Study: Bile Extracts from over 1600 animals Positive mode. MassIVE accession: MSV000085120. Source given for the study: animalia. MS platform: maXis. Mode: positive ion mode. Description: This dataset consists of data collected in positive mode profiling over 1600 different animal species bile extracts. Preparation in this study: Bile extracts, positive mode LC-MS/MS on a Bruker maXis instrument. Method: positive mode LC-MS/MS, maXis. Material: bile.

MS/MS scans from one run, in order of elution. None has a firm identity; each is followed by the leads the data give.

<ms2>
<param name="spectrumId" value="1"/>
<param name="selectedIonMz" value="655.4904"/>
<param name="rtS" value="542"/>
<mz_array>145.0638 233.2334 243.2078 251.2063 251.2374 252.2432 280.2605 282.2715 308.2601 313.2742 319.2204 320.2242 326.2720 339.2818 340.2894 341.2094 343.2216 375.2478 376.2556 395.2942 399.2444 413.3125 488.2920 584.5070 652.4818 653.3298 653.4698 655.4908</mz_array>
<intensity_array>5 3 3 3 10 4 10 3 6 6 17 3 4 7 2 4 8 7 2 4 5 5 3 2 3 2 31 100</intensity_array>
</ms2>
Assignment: Best ion formula, uncertain: C39H68NaO6+. Another ion of the same compound would help confirm this.

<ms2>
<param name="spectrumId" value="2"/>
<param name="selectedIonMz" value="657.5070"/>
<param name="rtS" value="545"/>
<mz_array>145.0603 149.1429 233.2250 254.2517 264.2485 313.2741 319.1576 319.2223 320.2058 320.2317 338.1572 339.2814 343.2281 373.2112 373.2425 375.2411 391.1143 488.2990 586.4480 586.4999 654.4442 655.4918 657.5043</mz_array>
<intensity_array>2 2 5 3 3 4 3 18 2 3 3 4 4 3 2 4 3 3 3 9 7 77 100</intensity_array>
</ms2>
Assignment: Best ion formula, uncertain: C39H70NaO6+. A better scan would help confirm this.

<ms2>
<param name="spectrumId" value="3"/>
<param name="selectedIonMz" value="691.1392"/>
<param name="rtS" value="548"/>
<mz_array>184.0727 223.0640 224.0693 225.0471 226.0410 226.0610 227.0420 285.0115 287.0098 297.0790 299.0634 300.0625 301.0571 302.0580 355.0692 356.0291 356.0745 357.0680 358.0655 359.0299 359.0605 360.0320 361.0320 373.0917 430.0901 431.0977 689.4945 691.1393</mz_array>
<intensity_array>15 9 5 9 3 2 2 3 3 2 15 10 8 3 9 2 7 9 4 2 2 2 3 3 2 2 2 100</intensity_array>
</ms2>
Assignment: Reads as inorganic or metal-containing ion. A better scan would help confirm this. Estimated probability 0.78.
